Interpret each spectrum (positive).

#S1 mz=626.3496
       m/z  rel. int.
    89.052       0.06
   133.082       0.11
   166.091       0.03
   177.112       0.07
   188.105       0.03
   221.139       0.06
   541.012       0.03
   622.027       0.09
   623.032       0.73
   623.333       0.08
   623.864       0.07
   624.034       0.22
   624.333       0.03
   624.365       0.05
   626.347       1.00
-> Tentative composition C32H52NO11+. This scan alone may not settle the call. Some main peaks are unassigned, so the spectrum may be mixed. Retention time: 180 s.

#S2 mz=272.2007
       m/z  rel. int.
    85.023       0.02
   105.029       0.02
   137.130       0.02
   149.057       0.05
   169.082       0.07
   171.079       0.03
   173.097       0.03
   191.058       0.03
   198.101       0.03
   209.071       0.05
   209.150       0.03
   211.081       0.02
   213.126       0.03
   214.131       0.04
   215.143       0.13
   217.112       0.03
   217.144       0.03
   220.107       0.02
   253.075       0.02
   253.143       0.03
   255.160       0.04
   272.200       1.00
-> Tentatively Dextromethorphan, COc1ccc2c(c1)C13CCCCC1C(C2)N(C)CC3 (C18H25NO, [M+H]+). Retention time: 183 s.

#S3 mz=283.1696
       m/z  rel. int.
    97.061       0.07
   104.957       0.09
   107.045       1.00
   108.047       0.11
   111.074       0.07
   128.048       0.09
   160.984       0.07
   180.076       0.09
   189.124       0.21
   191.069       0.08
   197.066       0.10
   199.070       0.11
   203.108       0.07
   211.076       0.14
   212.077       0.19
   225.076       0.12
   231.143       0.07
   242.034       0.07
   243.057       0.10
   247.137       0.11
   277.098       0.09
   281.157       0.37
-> Tentative composition C19H23O2+. This scan alone may not settle the call. Some main peaks are unassigned, so the spectrum may be mixed. Retention time: 183 s.

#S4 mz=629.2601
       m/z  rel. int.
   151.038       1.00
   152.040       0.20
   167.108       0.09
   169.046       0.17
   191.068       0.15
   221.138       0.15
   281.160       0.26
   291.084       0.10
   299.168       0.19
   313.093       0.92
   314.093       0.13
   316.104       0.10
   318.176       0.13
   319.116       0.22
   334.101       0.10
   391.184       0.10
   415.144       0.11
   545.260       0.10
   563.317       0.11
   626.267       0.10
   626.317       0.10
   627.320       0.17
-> Likely formula C33H40O12 ([M+H]+, ion C33H41O12+). This scan alone may not settle the call. Retention time: 183 s.
Possible structures for C33H40O12 [M+H]+ (probability): 0.15 COc1cc(C(=O)OCC2OC(OC(CCc3ccc(O)cc3)CC(O)CCc3ccc(O)cc3)C(O)C(O)C2O)ccc1O (in silico); 0.85 none of these
Peaks: 151.038 = C8H7O3+; 191.068 = C11H11O3+; 221.138 = C10H21O5+; 281.160 = C12H25O7+; 291.084 = C15H15O6+; 299.168 = C12H27O8+; 313.093 = C14H17O8+; 319.116 = C17H19O6+; 391.184 = C25H27O4+

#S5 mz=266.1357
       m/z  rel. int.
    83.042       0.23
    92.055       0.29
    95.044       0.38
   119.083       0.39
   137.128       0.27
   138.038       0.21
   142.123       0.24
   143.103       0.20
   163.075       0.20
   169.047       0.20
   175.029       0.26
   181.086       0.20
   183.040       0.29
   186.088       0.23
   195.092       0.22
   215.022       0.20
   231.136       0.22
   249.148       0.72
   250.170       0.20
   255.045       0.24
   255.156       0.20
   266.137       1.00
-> Tentative composition C12H21NNaO4+. This ion alone may not settle the call. Retention time: 184 s.

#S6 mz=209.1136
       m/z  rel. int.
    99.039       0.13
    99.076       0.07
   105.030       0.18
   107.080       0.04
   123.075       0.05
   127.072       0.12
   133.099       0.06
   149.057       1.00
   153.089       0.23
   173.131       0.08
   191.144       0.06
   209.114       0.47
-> Tentative composition C10H18NaO3+. This scan alone may not settle the call. Retention time: 185 s.
Peaks: 105.030 = C5H6NaO+; 127.072 = C5H12NaO2+ loss of C5H6O; 149.057 = C7H10NaO2+ loss of C3H8O; 209.114 = precursor

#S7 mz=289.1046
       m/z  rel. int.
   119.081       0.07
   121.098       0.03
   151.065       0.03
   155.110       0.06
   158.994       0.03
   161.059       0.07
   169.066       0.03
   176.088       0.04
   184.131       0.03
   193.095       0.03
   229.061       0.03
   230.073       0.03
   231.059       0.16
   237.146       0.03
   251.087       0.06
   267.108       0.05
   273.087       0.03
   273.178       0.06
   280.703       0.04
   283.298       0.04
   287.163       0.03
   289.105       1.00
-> Tentative composition C14H18NaO5+. Retention time: 186 s.

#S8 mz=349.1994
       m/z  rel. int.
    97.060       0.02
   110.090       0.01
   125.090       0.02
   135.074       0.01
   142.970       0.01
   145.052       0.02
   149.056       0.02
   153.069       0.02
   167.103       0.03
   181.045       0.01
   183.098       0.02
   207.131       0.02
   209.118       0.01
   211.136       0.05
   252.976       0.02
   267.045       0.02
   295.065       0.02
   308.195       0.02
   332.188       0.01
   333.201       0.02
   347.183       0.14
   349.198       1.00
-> The ion is C20H29O5+. This scan alone may not settle the call. Retention time: 186 s.

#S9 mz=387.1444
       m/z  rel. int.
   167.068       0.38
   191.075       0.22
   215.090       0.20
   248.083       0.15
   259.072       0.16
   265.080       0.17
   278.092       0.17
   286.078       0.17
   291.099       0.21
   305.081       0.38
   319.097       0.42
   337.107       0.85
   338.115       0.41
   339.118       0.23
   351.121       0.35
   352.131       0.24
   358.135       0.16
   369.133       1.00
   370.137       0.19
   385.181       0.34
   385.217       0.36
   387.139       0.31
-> Tentative composition C21H23O7+. Retention time: 187 s.
Possible structures for C21H22O7 [M+H]+ (probability): 0.15 COc1cc(C2Oc3c(OC)cc(C=CC=O)cc3C2CO)cc(OC)c1O; 0.85 none of these
Peaks: 167.068 = C9H11O3+; 215.090 = C10H15O5+; 259.072 = C18H11O2+; 291.099 = C19H15O3+ loss of C2H8O4; 305.081 = C19H13O4+ loss of C2H10O3; 319.097 = C20H15O4+ loss of CH8O3; 337.107 = C20H17O5+ loss of CH6O2; 339.118 = C20H19O5+ loss of CH4O2; 351.121 = C21H19O5+ loss of 2 H2O; 369.133 = C21H21O6+ loss of H2O; 387.139 = precursor

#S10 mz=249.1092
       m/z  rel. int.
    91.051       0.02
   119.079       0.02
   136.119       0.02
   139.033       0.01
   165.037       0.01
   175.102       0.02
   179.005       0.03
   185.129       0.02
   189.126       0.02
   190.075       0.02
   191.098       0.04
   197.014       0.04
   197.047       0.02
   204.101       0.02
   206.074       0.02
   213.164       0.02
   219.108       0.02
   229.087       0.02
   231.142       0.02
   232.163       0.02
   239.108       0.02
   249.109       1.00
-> Tentative composition C12H18NaO4+. This ion alone may not settle the call. Retention time: 188 s.

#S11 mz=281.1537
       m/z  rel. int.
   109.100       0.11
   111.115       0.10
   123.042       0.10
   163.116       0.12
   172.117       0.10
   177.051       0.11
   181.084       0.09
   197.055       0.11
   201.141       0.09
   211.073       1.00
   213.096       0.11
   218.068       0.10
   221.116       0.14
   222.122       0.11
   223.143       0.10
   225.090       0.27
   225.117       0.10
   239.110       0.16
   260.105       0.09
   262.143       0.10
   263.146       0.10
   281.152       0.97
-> Tentative composition C19H21O2+. Retention time: 188 s.
Possible structures for C19H20O2 [M+H]+ (probability): 0.33 4-O-Methylhonokiol, C=CCc1ccc(O)c(-c2ccc(OC)c(CC=C)c2)c1; 0.03 C=CCc1ccc(O)c(-c2cc(CC=C)c(C)cc2O)c1; 0.64 none of these
Peaks: 109.100 = C8H13+; 111.115 = C8H15+; 123.042 = C7H7O2+; 211.073 = C14H11O2+ loss of C5H10; 225.090 = C15H13O2+ loss of C4H8; 281.152 = precursor

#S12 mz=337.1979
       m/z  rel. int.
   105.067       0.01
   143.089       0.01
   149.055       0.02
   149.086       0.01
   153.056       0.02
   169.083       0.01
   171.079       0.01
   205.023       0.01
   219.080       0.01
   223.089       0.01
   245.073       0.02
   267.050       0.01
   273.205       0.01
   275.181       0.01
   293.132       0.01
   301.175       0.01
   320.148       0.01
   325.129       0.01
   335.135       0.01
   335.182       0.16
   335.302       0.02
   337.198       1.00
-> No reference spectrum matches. Ranked ion formulas (unconfirmed): C17H30NaO5+ (score 0.09, explains 56%). Retention time: 189 s.

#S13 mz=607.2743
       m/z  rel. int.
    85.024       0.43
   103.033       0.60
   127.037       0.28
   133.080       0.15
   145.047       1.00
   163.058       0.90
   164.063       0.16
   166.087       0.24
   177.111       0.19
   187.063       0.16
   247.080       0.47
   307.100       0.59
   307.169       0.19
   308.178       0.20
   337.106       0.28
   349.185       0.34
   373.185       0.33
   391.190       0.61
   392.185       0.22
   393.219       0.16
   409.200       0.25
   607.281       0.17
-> The ion is C31H43O12+. This scan alone may not settle the call. Retention time: 189 s.

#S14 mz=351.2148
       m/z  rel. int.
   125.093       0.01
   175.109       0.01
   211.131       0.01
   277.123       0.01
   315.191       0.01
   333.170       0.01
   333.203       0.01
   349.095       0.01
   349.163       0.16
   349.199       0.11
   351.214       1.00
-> Tentative composition C20H31O5+. This scan alone may not settle the call. Retention time: 190 s.

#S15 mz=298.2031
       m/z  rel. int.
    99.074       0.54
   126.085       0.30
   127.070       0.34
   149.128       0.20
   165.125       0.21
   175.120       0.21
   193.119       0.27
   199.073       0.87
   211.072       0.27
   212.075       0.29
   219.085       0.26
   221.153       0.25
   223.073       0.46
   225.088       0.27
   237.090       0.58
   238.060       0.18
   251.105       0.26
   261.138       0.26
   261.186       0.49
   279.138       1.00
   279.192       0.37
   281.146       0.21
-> Tentative composition C16H28NO4+. This scan alone may not settle the call. Some main peaks are unassigned, so the spectrum may be mixed. Retention time: 191 s.

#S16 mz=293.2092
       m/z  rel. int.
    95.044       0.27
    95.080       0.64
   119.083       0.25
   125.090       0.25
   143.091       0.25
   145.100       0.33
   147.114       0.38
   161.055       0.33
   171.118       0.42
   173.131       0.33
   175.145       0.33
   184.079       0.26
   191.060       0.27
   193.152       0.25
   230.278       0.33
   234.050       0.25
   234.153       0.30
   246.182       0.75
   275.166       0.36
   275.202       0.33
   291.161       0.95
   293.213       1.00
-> Tentative composition C18H29O3+. This scan alone may not settle the call. Retention time: 191 s.

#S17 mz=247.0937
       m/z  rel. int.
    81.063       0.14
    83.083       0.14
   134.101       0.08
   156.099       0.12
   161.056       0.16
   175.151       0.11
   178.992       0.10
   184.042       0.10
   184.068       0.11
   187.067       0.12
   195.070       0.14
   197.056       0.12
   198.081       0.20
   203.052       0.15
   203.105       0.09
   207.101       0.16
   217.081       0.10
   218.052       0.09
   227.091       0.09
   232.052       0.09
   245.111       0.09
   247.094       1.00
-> Tentative composition C12H16NaO4+. This scan alone may not settle the call. Retention time: 192 s.

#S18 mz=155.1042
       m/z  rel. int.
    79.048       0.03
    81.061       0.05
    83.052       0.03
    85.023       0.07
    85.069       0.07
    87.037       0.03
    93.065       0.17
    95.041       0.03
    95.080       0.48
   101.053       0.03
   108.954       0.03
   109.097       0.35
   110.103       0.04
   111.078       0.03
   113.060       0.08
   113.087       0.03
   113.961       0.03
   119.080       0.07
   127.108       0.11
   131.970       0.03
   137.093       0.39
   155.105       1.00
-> Tentative composition C7H16NaO2+. This scan alone may not settle the call. Retention time: 193 s.

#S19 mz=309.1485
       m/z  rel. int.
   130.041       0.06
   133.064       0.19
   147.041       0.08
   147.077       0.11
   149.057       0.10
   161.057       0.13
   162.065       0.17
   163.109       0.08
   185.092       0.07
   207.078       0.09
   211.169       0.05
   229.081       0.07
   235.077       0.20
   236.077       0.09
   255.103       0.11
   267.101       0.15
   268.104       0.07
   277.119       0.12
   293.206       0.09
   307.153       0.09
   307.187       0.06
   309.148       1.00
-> Tentative composition C20H21O3+. Retention time: 193 s.

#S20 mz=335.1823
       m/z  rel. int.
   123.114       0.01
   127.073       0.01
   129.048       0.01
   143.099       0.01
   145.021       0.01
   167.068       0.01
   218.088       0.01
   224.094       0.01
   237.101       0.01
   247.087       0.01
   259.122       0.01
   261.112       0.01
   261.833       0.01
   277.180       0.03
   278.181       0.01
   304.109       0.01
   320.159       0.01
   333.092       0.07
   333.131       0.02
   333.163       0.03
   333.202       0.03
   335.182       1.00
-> Tentative composition C17H28NaO5+. This ion alone may not settle the call. Retention time: 194 s.

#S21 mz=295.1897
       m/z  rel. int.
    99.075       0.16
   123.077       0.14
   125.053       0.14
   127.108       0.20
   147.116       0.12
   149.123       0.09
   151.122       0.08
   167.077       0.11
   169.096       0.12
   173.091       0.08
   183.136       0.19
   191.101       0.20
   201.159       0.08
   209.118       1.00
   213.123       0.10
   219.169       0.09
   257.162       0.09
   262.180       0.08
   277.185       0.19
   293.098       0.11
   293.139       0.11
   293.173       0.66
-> The ion is C17H27O4+. This scan alone may not settle the call. Retention time: 195 s.

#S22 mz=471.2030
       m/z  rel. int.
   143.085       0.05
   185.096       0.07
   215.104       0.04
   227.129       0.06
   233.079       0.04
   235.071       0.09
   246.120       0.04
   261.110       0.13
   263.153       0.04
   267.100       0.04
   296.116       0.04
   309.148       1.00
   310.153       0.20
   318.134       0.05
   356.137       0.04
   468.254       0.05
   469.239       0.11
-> Tentative composition C26H31O8+. This scan alone may not settle the call. Retention time: 195 s.
Peaks: 143.085 = C11H11+; 185.096 = C13H13O+; 215.104 = C14H15O2+; 227.129 = C12H19O4+; 233.079 = C13H13O4+; 261.110 = C15H17O4+; 267.100 = C17H15O3+; 309.148 = C20H21O3+

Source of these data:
Species: Homo sapiens
Instrument: maXis
Material: skin
Clinical group: healthy
Dataset: DrugMetabolism
Keywords: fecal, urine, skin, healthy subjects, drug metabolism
